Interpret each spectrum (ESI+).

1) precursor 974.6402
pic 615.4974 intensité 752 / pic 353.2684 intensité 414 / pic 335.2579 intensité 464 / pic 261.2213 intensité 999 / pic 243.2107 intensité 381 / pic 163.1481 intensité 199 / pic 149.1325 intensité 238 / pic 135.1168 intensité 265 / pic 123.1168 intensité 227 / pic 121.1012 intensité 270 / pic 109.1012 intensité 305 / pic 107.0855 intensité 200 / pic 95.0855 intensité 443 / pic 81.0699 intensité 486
Fragments with one fitting formula: 163.1481 C12H19+, 149.1325 C11H17+, 135.1168 C10H15+, 123.1168 C9H15+, 109.1012 C8H13+, 107.0855 C8H11+, 95.0855 C7H11+, 81.0699 C6H9+. Observed at 538 s.

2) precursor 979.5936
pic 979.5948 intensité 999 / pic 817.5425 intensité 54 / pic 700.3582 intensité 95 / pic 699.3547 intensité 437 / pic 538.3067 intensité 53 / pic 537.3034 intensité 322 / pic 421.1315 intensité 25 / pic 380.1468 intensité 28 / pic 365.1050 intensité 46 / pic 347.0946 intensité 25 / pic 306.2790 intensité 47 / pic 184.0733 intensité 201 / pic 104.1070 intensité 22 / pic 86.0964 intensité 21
Losses from the precursor: C6H10O5 to 817.5425. Fragments with one fitting formula: 104.1070 C5H14NO+. Observed at 538 s.

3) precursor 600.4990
pic 600.5020 intensité 27 <precursor> / pic 324.2895 intensité 67 <C20H38NO2+> / pic 307.2832 intensité 96 / pic 306.2790 intensité 999 <C20H36NO+> / pic 123.1168 intensité 28 / pic 121.1012 intensité 31 / pic 109.1012 intensité 44 <C8H13+> / pic 107.0855 intensité 28 / pic 95.0855 intensité 89 <C7H11+> / pic 93.0699 intensité 42 <C7H9+> / pic 81.0699 intensité 111 <C6H9+> / pic 69.0700 intensité 39 / pic 67.0544 intensité 88 <C5H7+> / pic 62.0603 intensité 110 <C2H8NO+>
Ion formula C38H66NO4+; adduct and structure open. A better scan would help confirm this. Observed at 539 s.

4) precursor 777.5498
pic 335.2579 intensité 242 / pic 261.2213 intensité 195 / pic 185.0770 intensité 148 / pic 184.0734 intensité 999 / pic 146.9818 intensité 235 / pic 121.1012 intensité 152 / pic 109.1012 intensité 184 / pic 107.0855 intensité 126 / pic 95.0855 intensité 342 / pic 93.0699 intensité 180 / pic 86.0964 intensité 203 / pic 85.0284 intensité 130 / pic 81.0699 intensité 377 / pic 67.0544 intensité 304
Fragments with one fitting formula: 109.1012 C8H13+, 107.0855 C8H11+, 95.0855 C7H11+, 93.0699 C7H9+, 86.0964 C5H12N+, 85.0284 C4H5O2+, 81.0699 C6H9+, 67.0544 C5H7+. Observed at 539 s.

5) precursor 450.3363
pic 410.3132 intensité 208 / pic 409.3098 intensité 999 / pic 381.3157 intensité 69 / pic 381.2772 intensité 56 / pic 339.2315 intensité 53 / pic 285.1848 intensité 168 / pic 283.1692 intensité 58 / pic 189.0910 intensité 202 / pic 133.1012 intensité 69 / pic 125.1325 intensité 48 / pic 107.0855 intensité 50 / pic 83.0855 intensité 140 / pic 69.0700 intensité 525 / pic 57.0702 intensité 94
Formula candidates: C30H44NO2+ (score 0.79, explains 90%). If C30H44NO2+: fragments: 409.3098 C28H41O2+, 381.3157 C27H41O+, 339.2315 C23H31O2+, 285.1848 C19H25O2+, 283.1692 C19H23O2+, 189.0910 C12H13O2+, 133.1012 C10H13+, 125.1325 C9H17+, 107.0855 C8H11+, 83.0855 C6H11+, 69.0700 C5H9+, 57.0702 C4H9+. Observed at 541 s.

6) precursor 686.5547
pic 533.4206 intensité 283 / pic 493.3887 intensité 500 / pic 339.2892 intensité 999 <C21H39O3+> / pic 277.2162 intensité 151 <C18H29O2+> / pic 229.1435 intensité 456 <C12H21O4+> / pic 173.1175 intensité 152 <C9H17O3+> / pic 121.1012 intensité 155 / pic 109.1013 intensité 328 <C8H13+> / pic 95.0855 intensité 242 <C7H11+> / pic 93.0699 intensité 150 <C7H9+> / pic 83.0856 intensité 178 <C6H11+> / pic 81.0700 intensité 257 <C6H9+> / pic 69.0700 intensité 184 <C5H9+> / pic 67.0544 intensité 274 <C5H7+>
Tentative composition C39H76NO8+. Observed at 541 s.

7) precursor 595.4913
pic 451.1161 intensité 422 / pic 316.2007 intensité 715 / pic 279.2319 intensité 830 <C18H31O2+> / pic 198.1852 intensité 400 / pic 184.1697 intensité 390 / pic 123.1168 intensité 363 <C9H15+> / pic 121.1013 intensité 348 / pic 109.1012 intensité 617 <C8H13+> / pic 97.1012 intensité 340 <C7H13+> / pic 95.0856 intensité 999 <C7H11+> / pic 83.0855 intensité 328 <C6H11+> / pic 81.0699 intensité 919 <C6H9+> / pic 69.0700 intensité 346 <C5H9+> / pic 67.0544 intensité 501 <C5H7+>
Likely formula C36H66O6 ([M+H]+, ion C36H67O6+). A better scan would help confirm this. Observed at 542 s.

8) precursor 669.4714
pic 669.4697 intensité 999 <precursor> / pic 529.4238 intensité 19 / pic 389.2297 intensité 47 <C21H34NaO5+> / pic 373.2344 intensité 22 <C21H34NaO4+> / pic 337.2738 intensité 42 <C21H37O3+> / pic 334.2067 intensité 52 / pic 333.2035 intensité 451 <C18H30NaO4+> / pic 317.2088 intensité 49 <C18H30NaO3+> / pic 109.1013 intensité 19 <C8H13+> / pic 95.0856 intensité 32 <C7H11+> / pic 83.0855 intensité 20 <C6H11+> / pic 81.0700 intensité 33 <C6H9+> / pic 69.0700 intensité 32 <C5H9+> / pic 67.0544 intensité 26 <C5H7+>
Tentative composition C39H66NaO7+. Observed at 542 s.

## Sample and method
Organism: Alternaria
Mass spectrometer: Q Exactive
Study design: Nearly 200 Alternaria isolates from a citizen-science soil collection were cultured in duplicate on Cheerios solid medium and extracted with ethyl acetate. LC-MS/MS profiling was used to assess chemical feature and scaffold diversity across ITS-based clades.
Extract: ethyl acetate
Time: 3 weeks
Material: fungal culture extract
Method: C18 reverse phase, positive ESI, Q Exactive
Dataset: Chemical and Genetic Fungal Diversity
Tags: LCMS, ALTERNARIA
